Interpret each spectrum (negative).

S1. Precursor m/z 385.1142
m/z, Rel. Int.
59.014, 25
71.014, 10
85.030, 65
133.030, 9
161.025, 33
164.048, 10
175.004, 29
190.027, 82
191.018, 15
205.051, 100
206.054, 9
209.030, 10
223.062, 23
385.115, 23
Ion C17H21O10-, likely [M-H]- of C17H22O10; structure open. Likely class: Cinnamic acids and derivatives. Estimated probability 0.96. CE 27.5.
Possible structures for C17H22O10 [M-H]- (probability): Sinapoylhexoside, COc1cc(C=CC(=O)OC2OC(CO)C(O)C(O)C2O)cc(OC)c1O 8% | COc1cc(C=CC(=O)OC2C(CO)OC(O)C(O)C2O)cc(OC)c1O 3% | COc1cc(C=CC(=O)OC2C(O)OC(CO)C(O)C2O)cc(OC)c1O (in silico) 3% | none of these 86%

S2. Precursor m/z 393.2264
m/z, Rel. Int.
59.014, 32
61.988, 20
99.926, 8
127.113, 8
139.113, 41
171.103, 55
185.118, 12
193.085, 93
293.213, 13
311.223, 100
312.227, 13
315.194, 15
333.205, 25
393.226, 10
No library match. No confident formula. Losses from the precursor: C2H4O2 to 333.205. Low-mass fragments fit 171.103 C9H15O3-, 139.113 C9H15O-, 127.113 C8H15O-, 59.014 C2H3O2-. CE 27.5.

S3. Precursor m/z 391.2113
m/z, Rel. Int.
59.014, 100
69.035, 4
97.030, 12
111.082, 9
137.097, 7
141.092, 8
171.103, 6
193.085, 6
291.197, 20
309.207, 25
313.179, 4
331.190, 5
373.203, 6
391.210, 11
Likely metal adduct ion. Estimated probability 0.54. CE 27.5.

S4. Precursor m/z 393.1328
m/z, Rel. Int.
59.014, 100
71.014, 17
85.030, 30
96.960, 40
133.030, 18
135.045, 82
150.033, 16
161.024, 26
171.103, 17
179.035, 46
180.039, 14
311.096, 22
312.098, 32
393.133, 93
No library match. No confident formula. Low-mass fragments fit 171.103 C9H15O3-, 85.030 C4H5O2-, 71.014 C3H3O2-, 59.014 C2H3O2-. CE 27.5.

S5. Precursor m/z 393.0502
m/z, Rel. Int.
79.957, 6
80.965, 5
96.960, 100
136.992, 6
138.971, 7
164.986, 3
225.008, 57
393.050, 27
Best ion formula, uncertain: C14H17O11S-. Estimated probability 0.51. CE 27.5.

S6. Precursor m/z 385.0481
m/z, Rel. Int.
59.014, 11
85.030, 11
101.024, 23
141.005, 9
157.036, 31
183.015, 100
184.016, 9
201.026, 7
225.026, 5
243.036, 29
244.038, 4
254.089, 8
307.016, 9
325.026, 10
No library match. No confident formula. Low-mass fragments fit 101.024 C4H5O3-, 85.030 C4H5O2-, 59.014 C2H3O2-. CE 27.5.

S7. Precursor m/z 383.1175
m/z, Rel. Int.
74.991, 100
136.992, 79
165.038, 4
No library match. Ranked ion formulas (unconfirmed): C18H23O7S- (92% of fragment height). The first would be C18H24O7S as [M-H]-. CE 27.5.

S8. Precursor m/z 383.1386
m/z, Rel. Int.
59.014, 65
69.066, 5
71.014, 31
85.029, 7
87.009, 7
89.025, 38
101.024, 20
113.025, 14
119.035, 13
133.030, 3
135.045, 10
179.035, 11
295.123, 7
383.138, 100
Ion C15H27O9S-, likely [M-H]- of C15H28O9S; structure open. Estimated probability 0.88. CE 27.5.

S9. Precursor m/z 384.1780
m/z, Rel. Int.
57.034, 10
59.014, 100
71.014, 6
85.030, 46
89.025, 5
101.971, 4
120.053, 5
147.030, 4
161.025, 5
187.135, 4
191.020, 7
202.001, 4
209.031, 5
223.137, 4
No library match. No confident formula. Low-mass fragments fit 89.025 C3H5O3-, 85.030 C4H5O2-, 71.014 C3H3O2-, 59.014 C2H3O2-, 57.034 C3H5O-. CE 27.5.

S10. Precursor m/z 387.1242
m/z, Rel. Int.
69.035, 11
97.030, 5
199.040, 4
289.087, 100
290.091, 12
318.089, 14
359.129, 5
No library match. Ranked ion formulas (unconfirmed): C16H21ClFN4O4- (96% of fragment height); C16H23N2O7S- (96% of fragment height). The first would be C16H22ClFN4O4 as [M-H]-. Low-mass fragments fit 97.030 C5H5O2-, 69.035 C4H5O-. CE 27.5.

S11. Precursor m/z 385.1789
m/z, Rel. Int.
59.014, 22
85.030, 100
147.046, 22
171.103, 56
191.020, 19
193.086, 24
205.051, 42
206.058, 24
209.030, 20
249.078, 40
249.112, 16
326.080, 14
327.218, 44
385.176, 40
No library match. No confident formula. Low-mass fragments fit 171.103 C9H15O3-, 85.030 C4H5O2-, 59.014 C2H3O2-. CE 27.5.

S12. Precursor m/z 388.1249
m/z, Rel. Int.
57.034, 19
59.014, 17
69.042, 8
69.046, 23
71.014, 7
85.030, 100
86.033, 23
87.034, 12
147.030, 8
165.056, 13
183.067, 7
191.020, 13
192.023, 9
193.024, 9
Best ion formula, uncertain: C16H22NO10-. Estimated probability 0.60. CE 27.5.

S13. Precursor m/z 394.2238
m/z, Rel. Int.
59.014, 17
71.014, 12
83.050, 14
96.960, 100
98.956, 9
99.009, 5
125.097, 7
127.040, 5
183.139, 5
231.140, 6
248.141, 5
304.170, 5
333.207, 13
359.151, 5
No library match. No confident formula. Low-mass fragments fit 127.040 C6H7O3-, 125.097 C8H13O-, 83.050 C5H7O-, 71.014 C3H3O2-, 59.014 C2H3O2-. CE 27.5.

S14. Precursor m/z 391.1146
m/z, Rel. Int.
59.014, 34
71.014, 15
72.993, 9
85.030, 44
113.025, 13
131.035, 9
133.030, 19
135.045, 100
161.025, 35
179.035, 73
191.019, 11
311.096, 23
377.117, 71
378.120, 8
Best ion formula, uncertain: C18H19N2O8-. Estimated probability 0.54. CE 27.5.

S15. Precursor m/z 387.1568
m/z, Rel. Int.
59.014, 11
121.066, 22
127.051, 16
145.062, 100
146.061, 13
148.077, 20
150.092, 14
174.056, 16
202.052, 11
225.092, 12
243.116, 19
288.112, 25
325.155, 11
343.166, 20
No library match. Ranked ion formulas (unconfirmed): C20H23N2O6- (87% of fragment height). Low-mass fragments fit 150.092 C9H12NO-, 145.062 C5H9N2O3-, 127.051 C5H7N2O2-, 121.066 C8H9O-, 59.014 C2H3O2-. CE 27.5.

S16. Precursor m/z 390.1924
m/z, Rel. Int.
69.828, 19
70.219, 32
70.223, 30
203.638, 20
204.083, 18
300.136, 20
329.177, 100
Composition C21H28NO6-; not identified further. CE 27.5.

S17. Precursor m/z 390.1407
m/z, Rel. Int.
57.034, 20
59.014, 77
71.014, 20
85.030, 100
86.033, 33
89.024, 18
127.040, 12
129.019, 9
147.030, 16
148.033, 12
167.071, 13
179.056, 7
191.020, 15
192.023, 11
Best ion formula, uncertain: C16H24NO10-. Estimated probability 0.73. CE 27.5.
Possible structures for C16H25NO10 [M-H]- (probability): CC(C)C1=NC2C(O1)OC(CO)C(O)C2C1OC(C(=O)O)C(O)C(O)C1O 17% | CCCC1=NC2C(O1)OC(CO)C(O)C2C1OC(C(=O)O)C(O)C(O)C1O 12% | CC(=O)OCC1OC(OCCN)C(OC(C)=O)C(OC(C)=O)C1OC(C)=O 4% | none of these 67%

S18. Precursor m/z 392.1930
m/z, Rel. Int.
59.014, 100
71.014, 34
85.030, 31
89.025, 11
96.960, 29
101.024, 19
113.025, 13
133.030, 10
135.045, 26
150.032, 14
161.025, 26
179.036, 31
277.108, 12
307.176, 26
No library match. No confident formula. Low-mass fragments fit 113.025 C5H5O3-, 101.024 C4H5O3-, 85.030 C4H5O2-, 71.014 C3H3O2-, 59.014 C2H3O2-. CE 27.5.

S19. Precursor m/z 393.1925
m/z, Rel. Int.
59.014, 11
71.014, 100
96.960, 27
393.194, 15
Best ion formula, uncertain: C21H29O7-. Estimated probability 0.81. CE 27.5.

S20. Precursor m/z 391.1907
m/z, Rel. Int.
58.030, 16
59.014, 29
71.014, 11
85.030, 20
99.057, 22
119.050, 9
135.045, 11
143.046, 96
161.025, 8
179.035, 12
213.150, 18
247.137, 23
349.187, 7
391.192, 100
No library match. Ranked ion formulas (unconfirmed): C17H31N2O6S- (93% of fragment height). Low-mass fragments fit 143.046 C5H7N2O3-, 99.057 C4H7N2O-, 85.030 C4H5O2-, 59.014 C2H3O2-, 58.030 C2H4NO-. CE 27.5.

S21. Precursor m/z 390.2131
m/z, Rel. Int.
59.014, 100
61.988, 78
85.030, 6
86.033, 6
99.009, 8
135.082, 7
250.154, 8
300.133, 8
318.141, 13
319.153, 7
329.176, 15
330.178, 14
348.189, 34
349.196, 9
Best ion formula, uncertain: C18H32NO8-. Estimated probability 0.69. CE 27.5.

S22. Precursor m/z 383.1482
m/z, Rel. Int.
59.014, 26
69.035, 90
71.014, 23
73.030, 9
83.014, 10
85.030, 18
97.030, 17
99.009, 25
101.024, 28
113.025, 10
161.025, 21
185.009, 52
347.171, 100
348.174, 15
Best ion formula, uncertain: C16H28ClO8-. Estimated probability 0.66. CE 27.5.
Possible structures for C16H28O8 [M+Cl]- (probability): Foeniculoside V, CC12CCC(O)(CC1OC1OC(CO)C(O)C(O)C1O)C(C)(C)O2 10% | Foeniculoside VIII, CC1(C)OC2(C)C(O)CC1CC2OC1OC(CO)C(O)C(O)C1O 8% | Nepetariaside, CC(COC1OC(CO)C(O)C(O)C1O)C1CCC(C)C1C(=O)O 8% | 1,8-Epoxy-p-menthane-2,7-diol 2-O-b-glucoside, CC1(C)OC2(CO)CCC1CC2OC1OC(CO)C(O)C(O)C1O 5% | none of these 69%

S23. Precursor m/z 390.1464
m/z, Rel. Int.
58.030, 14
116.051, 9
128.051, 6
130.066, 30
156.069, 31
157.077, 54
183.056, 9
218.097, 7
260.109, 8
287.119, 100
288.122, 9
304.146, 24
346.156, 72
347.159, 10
Best ion formula, uncertain: C22H20N3O4-. Estimated probability 0.58. CE 27.5.

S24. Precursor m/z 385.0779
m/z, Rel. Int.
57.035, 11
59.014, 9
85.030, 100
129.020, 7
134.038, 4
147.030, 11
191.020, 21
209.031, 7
Likely O-Feruloylgalactaric acid, COc1cc(C=CC(=O)OC(C(=O)O)C(O)C(O)C(O)C(=O)O)ccc1O (C16H18O11, [M-H]-). Likely class: Organooxygen compounds. Estimated probability 0.82. CE 27.5.
Possible structures for C16H18O11 [M-H]- (probability): O-Feruloylgalactaric acid, COc1cc(C=CC(=O)OC(C(=O)O)C(O)C(O)C(O)C(=O)O)ccc1O 82% | none of these 18%

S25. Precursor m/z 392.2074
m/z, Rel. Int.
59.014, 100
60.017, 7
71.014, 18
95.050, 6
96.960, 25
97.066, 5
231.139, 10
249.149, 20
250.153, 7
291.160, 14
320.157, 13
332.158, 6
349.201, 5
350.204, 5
Best ion formula, uncertain: C21H30NO6-. Estimated probability 0.82. CE 27.5.

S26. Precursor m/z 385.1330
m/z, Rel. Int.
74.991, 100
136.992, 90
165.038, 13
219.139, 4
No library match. Ranked ion formulas (unconfirmed): C18H25O7S- (97% of fragment height). The first would be C18H26O7S as [M-H]-. CE 27.5.

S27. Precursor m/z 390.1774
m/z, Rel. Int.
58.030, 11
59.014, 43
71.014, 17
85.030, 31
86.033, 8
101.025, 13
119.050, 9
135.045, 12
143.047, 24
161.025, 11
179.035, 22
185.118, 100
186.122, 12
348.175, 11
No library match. Ranked ion formulas (unconfirmed): C17H28NO9- (69% of fragment height). Low-mass fragments fit 101.025 C4H5O3-, 85.030 C4H5O2-, 71.014 C3H3O2-, 59.014 C2H3O2-. CE 27.5.

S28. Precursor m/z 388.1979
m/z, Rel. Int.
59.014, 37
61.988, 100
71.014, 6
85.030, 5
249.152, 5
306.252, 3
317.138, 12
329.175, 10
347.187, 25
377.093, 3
Best ion formula, uncertain: C18H30NO8-. Estimated probability 0.73. CE 27.5.

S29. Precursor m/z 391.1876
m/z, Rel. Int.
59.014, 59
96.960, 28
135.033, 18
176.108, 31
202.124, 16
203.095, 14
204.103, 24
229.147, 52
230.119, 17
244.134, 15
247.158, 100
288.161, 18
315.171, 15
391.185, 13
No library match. Ranked ion formulas (unconfirmed): C20H27N2O6- (90% of fragment height). The first would be C20H28N2O6 as [M-H]-. Low-mass fragments fit 59.014 C2H3O2-. CE 27.5.

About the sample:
Organism listed for the study: Leonurus japonicus
Instrument: Q Exactive
Title: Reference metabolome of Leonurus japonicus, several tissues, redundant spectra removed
